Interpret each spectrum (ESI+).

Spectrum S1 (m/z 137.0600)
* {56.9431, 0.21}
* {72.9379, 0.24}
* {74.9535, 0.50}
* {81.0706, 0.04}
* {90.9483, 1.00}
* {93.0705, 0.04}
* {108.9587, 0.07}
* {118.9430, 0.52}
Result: Reads as inorganic or metal-containing ion. Estimated probability 0.80. Retention time: 0.5 min.

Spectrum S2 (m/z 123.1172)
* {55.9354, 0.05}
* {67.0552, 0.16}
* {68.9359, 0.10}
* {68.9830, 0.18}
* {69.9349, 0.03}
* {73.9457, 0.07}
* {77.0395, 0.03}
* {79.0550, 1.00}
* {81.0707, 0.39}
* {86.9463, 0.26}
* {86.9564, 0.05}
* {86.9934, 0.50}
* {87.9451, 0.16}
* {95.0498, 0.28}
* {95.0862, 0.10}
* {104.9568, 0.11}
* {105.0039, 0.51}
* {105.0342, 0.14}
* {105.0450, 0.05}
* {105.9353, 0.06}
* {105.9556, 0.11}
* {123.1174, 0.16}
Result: Tentative composition C9H15+. The call may need more than this one scan. Much of the strong signal is not assigned to this ion. Retention time: 0.5 min.

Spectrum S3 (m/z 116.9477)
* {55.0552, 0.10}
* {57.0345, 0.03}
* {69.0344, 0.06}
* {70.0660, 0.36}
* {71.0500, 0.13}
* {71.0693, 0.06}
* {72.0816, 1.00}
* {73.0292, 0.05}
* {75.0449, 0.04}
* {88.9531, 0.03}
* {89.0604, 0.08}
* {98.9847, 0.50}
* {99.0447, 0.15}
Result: No confident formula. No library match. Retention time: 0.5 min.

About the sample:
Organism: Mus musculus
MS platform: Q-Exactive
Study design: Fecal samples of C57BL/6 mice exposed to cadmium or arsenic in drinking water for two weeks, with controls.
Medium: drinking water
Material: feces
Method: nanoLC Q-Exactive positive DDA
Strain: C57BL/6
Time: 2 weeks exposure
Title: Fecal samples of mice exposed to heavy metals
